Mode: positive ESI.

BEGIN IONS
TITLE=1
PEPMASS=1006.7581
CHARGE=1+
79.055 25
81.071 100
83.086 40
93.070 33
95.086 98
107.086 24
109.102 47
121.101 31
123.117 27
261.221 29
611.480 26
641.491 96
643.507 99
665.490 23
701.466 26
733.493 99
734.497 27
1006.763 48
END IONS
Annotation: By mass alone: 123.117 C9H15+, 121.101 C9H13+, 109.102 C8H13+, 107.086 C8H11+, 95.086 C7H11+, 93.070 C7H9+, 83.086 C6H11+, 81.071 C6H9+, 79.055 C6H7+. Retention time: 724 s.

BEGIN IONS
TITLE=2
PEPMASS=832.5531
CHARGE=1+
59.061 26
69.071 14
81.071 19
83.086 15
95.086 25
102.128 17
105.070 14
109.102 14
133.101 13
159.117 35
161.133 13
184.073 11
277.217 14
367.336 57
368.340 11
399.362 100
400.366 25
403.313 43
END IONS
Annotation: By mass alone: 133.101 C10H13+, 109.102 C8H13+, 105.070 C8H9+, 102.128 C6H16N+, 95.086 C7H11+, 83.086 C6H11+, 81.071 C6H9+, 69.071 C5H9+, 59.061 C2H7N2+. Retention time: 726 s.

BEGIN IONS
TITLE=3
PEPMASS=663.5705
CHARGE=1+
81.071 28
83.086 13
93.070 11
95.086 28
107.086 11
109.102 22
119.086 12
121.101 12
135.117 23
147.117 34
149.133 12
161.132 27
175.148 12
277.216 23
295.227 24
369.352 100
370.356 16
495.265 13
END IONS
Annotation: Likely formula C45H74O3 ([M+H]+, ion C45H75O3+). Class: Steroids and steroid derivatives. Retention time: 726 s.
Assigned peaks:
- 81.071 C6H9+
- 83.086 C6H11+
- 93.070 C7H9+
- 95.086 C7H11+
- 107.086 C8H11+
- 109.102 C8H13+
- 119.086 C9H11+
- 121.101 C9H13+
- 135.117 C10H15+
- 147.117 C11H15+
- 149.133 C11H17+
- 161.132 C12H17+
- 175.148 C13H19+
- 277.216 C18H29O2+
- 295.227 C18H31O3+
- 369.352 C27H45+

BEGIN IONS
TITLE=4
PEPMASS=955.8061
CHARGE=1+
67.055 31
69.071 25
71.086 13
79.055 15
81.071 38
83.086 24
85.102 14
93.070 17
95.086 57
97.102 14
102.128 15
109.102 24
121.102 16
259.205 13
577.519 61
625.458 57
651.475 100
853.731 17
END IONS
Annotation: Ion formula probably C59H107N2O7+. This ion alone may not settle the call. Retention time: 727 s.
Assigned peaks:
- 67.055 C5H7+
- 69.071 C5H9+
- 71.086 C5H11+
- 79.055 C6H7+
- 81.071 C6H9+
- 83.086 C6H11+
- 85.102 C6H13+
- 93.070 C7H9+
- 95.086 C7H11+
- 97.102 C7H13+
- 102.128 C6H16N+
- 109.102 C8H13+
- 121.102 C9H13+
- 259.205 C18H27O+
- 853.731 C55H97O6+ (C4H10N2O lost)

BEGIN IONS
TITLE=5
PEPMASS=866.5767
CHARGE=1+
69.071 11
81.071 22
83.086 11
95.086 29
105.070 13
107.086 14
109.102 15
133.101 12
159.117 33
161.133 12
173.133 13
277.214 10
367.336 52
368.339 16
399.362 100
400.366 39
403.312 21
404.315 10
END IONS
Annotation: By mass alone: 133.101 C10H13+, 109.102 C8H13+, 107.086 C8H11+, 105.070 C8H9+, 95.086 C7H11+, 83.086 C6H11+, 81.071 C6H9+, 69.071 C5H9+. Retention time: 728 s.

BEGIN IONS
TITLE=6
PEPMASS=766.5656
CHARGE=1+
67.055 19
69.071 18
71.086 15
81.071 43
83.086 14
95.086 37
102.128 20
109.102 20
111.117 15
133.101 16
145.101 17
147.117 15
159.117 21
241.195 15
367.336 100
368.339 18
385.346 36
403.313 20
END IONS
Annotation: By mass alone: 145.101 C11H13+, 133.101 C10H13+, 111.117 C8H15+, 109.102 C8H13+, 102.128 C6H16N+, 95.086 C7H11+, 83.086 C6H11+, 81.071 C6H9+, 71.086 C5H11+, 69.071 C5H9+, 67.055 C5H7+. Retention time: 728 s.

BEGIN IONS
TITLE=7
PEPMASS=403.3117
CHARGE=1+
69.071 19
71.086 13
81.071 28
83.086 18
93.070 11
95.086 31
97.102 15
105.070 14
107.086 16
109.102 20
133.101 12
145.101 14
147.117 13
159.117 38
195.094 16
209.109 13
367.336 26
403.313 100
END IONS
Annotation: Candidate ion formulas, none certain: C28H39N2+ (score 0.18, explains 94%). Neutral losses: HCl to 367.336. By mass alone: 133.101 C10H13+, 109.102 C8H13+, 107.086 C8H11+, 105.070 C8H9+, 97.102 C7H13+, 95.086 C7H11+, 93.070 C7H9+, 83.086 C6H11+, 81.071 C6H9+, 71.086 C5H11+, 69.071 C5H9+. Retention time: 729 s.

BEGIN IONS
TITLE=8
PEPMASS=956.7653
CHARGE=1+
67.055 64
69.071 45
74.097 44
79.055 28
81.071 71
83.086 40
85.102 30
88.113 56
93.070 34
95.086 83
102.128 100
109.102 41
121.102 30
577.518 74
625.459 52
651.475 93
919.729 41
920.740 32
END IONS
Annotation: Ion formula probably C57H107KNO7+. This ion alone may not settle the call. Retention time: 730 s.
Assigned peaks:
- 67.055 C5H7+
- 69.071 C5H9+
- 74.097 C4H12N+
- 79.055 C6H7+
- 81.071 C6H9+
- 83.086 C6H11+
- 85.102 C6H13+
- 88.113 C5H14N+
- 93.070 C7H9+
- 95.086 C7H11+
- 102.128 C6H16N+
- 109.102 C8H13+
- 121.102 C9H13+
- 577.518 C37H69O4+
- 625.459 C38H66KO4+

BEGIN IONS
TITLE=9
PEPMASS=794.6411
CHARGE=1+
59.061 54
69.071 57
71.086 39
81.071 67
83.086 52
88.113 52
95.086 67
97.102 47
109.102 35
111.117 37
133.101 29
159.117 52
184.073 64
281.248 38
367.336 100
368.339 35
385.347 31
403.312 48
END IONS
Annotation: By mass alone: 133.101 C10H13+, 111.117 C8H15+, 109.102 C8H13+, 97.102 C7H13+, 95.086 C7H11+, 88.113 C5H14N+, 83.086 C6H11+, 81.071 C6H9+, 71.086 C5H11+, 69.071 C5H9+, 59.061 C2H7N2+. Retention time: 730 s.

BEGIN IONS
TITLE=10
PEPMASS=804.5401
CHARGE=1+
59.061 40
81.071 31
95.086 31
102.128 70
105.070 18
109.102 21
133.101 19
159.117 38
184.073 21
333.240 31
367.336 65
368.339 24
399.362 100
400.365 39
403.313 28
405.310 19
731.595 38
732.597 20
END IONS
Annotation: By mass alone: 133.101 C10H13+, 109.102 C8H13+, 105.070 C8H9+, 102.128 C6H16N+, 95.086 C7H11+, 81.071 C6H9+, 59.061 C2H7N2+. Retention time: 730 s.

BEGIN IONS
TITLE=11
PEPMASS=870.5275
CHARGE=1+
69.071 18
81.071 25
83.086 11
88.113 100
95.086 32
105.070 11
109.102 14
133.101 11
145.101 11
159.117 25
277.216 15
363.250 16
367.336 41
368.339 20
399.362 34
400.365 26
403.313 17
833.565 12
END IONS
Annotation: By mass alone: 145.101 C11H13+, 109.102 C8H13+, 105.070 C8H9+, 95.086 C7H11+, 88.113 C5H14N+, 83.086 C6H11+, 81.071 C6H9+, 69.071 C5H9+. Retention time: 731 s.

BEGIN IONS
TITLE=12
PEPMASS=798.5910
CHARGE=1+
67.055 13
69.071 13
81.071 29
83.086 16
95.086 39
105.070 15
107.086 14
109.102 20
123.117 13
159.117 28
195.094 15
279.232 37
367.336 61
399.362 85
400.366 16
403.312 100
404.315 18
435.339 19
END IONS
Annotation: By mass alone: 123.117 C9H15+, 109.102 C8H13+, 107.086 C8H11+, 105.070 C8H9+, 95.086 C7H11+, 83.086 C6H11+, 81.071 C6H9+, 69.071 C5H9+, 67.055 C5H7+. Retention time: 733 s.

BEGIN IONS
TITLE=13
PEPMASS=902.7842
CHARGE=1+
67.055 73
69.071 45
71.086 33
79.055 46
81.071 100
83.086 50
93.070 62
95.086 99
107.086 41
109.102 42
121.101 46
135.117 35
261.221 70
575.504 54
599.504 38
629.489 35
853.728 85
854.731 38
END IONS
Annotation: Ion formula probably C56H104NO7+. Retention time: 733 s.
Assigned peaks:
- 67.055 C5H7+
- 69.071 C5H9+
- 71.086 C5H11+
- 79.055 C6H7+
- 81.071 C6H9+
- 83.086 C6H11+
- 93.070 C7H9+
- 95.086 C7H11+
- 107.086 C8H11+
- 109.102 C8H13+
- 121.101 C9H13+
- 135.117 C10H15+
- 261.221 C18H29O+
- 575.504 C37H67O4+
- 599.504 C39H67O4+
- 853.728 C55H97O6+ (CH7NO lost)

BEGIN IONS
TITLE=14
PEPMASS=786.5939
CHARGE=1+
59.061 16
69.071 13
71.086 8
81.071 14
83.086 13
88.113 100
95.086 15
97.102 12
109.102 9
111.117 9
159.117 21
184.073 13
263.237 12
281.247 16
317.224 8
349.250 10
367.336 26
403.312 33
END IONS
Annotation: By mass alone: 111.117 C8H15+, 109.102 C8H13+, 97.102 C7H13+, 95.086 C7H11+, 88.113 C5H14N+, 83.086 C6H11+, 81.071 C6H9+, 71.086 C5H11+, 69.071 C5H9+, 59.061 C2H7N2+. Retention time: 733 s.

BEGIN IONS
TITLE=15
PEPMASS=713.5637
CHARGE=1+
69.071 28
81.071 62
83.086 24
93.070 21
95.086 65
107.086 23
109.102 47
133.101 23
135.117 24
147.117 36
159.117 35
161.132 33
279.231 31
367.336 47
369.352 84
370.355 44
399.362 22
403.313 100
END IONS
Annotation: By mass alone: 135.117 C10H15+, 133.101 C10H13+, 109.102 C8H13+, 107.086 C8H11+, 95.086 C7H11+, 93.070 C7H9+, 83.086 C6H11+, 81.071 C6H9+, 69.071 C5H9+. Retention time: 733 s.

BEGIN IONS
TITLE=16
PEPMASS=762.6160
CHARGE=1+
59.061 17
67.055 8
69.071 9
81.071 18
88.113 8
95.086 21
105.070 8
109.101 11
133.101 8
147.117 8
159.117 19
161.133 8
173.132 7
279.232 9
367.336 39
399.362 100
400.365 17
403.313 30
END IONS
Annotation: By mass alone: 133.101 C10H13+, 109.101 C8H13+, 105.070 C8H9+, 95.086 C7H11+, 88.113 C5H14N+, 81.071 C6H9+, 69.071 C5H9+, 67.055 C5H7+, 59.061 C2H7N2+. Retention time: 733 s.

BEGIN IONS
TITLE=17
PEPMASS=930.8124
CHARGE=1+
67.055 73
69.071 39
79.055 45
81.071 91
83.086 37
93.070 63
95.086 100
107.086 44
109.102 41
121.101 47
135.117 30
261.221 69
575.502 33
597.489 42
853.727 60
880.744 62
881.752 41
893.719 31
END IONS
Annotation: Ion formula probably C58H108NO7+. Retention time: 734 s.
Assigned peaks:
- 67.055 C5H7+
- 69.071 C5H9+
- 79.055 C6H7+
- 81.071 C6H9+
- 83.086 C6H11+
- 93.070 C7H9+
- 95.086 C7H11+
- 107.086 C8H11+
- 109.102 C8H13+
- 121.101 C9H13+
- 135.117 C10H15+
- 261.221 C18H29O+
- 575.502 C37H67O4+
- 853.727 C55H97O6+ (C3H11NO lost)

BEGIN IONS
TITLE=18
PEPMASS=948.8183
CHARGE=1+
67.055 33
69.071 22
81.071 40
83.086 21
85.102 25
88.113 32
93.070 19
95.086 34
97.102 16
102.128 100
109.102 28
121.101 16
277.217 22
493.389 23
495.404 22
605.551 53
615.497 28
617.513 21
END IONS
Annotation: Ion formula probably C58H110NO8+. Retention time: 736 s.
Assigned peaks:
- 67.055 C5H7+
- 69.071 C5H9+
- 81.071 C6H9+
- 83.086 C6H11+
- 85.102 C6H13+
- 93.070 C7H9+
- 95.086 C7H11+
- 97.102 C7H13+
- 109.102 C8H13+
- 121.101 C9H13+
- 277.217 C18H29O2+
- 493.389 C30H53O5+
- 605.551 C39H73O4+
- 617.513 C39H69O5+

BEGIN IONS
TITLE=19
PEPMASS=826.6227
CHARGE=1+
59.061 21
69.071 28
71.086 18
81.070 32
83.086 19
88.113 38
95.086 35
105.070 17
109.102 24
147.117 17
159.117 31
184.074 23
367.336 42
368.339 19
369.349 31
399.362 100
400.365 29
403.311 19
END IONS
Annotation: By mass alone: 159.117 C12H15+, 147.117 C11H15+, 109.102 C8H13+, 105.070 C8H9+, 95.086 C7H11+, 88.113 C5H14N+, 83.086 C6H11+, 81.070 C6H9+, 71.086 C5H11+, 69.071 C5H9+, 59.061 C2H7N2+. Retention time: 740 s.

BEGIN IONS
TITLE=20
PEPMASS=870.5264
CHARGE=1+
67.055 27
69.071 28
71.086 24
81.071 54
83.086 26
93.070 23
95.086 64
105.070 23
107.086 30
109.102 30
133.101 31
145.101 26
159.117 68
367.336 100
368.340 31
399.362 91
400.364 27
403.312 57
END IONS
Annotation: By mass alone: 145.101 C11H13+, 133.101 C10H13+, 109.102 C8H13+, 107.086 C8H11+, 105.070 C8H9+, 95.086 C7H11+, 93.070 C7H9+, 83.086 C6H11+, 81.071 C6H9+, 71.086 C5H11+, 69.071 C5H9+, 67.055 C5H7+. Retention time: 741 s.

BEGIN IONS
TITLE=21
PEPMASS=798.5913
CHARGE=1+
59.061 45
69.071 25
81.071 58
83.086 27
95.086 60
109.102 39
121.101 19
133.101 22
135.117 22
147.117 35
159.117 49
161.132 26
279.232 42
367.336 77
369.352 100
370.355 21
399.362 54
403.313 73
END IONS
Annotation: By mass alone: 133.101 C10H13+, 121.101 C9H13+, 109.102 C8H13+, 95.086 C7H11+, 83.086 C6H11+, 81.071 C6H9+, 69.071 C5H9+, 59.061 C2H7N2+. Retention time: 741 s.

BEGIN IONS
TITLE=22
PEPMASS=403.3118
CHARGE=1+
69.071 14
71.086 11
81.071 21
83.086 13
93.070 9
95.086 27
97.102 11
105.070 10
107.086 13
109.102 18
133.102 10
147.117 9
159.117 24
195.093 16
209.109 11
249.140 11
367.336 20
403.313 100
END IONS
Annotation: Candidate ion formulas, none certain: C28H39N2+ (score 0.14, explains 94%). Neutral losses: HCl to 367.336. By mass alone: 133.102 C10H13+, 109.102 C8H13+, 107.086 C8H11+, 105.070 C8H9+, 97.102 C7H13+, 95.086 C7H11+, 93.070 C7H9+, 83.086 C6H11+, 81.071 C6H9+, 71.086 C5H11+, 69.071 C5H9+. Retention time: 747 s.

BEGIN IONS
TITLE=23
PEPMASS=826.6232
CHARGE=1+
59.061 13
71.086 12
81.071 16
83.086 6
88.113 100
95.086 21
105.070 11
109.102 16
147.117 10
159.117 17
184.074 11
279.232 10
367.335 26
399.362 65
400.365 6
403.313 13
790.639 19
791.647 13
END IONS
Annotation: By mass alone: 159.117 C12H15+, 147.117 C11H15+, 109.102 C8H13+, 105.070 C8H9+, 95.086 C7H11+, 88.113 C5H14N+, 83.086 C6H11+, 81.071 C6H9+, 71.086 C5H11+, 59.061 C2H7N2+. Retention time: 748 s.

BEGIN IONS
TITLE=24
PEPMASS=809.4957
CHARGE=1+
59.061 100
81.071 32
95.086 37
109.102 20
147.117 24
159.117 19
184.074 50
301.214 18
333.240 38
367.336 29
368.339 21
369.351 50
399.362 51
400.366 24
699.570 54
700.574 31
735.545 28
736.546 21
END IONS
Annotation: By mass alone: 147.117 C11H15+, 109.102 C8H13+, 95.086 C7H11+, 81.071 C6H9+, 59.061 C2H7N2+. Retention time: 748 s.

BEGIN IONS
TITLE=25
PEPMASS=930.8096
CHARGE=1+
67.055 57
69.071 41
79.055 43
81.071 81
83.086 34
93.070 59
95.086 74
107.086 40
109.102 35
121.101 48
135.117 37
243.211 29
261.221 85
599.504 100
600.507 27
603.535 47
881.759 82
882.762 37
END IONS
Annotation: Ion formula probably C58H108NO7+. Retention time: 748 s.
Assigned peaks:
- 67.055 C5H7+
- 69.071 C5H9+
- 79.055 C6H7+
- 81.071 C6H9+
- 83.086 C6H11+
- 93.070 C7H9+
- 95.086 C7H11+
- 107.086 C8H11+
- 109.102 C8H13+
- 121.101 C9H13+
- 135.117 C10H15+
- 243.211 C18H27+
- 261.221 C18H29O+
- 599.504 C39H67O4+
- 603.535 C39H71O4+
- 881.759 C57H101O6+ (CH7NO lost)

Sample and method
Organism: Homo sapiens
Preparation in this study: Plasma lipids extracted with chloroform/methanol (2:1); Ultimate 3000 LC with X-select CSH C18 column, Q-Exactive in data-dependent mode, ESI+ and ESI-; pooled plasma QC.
Material: plasma
Extract: chloroform/methanol (2:1)
Data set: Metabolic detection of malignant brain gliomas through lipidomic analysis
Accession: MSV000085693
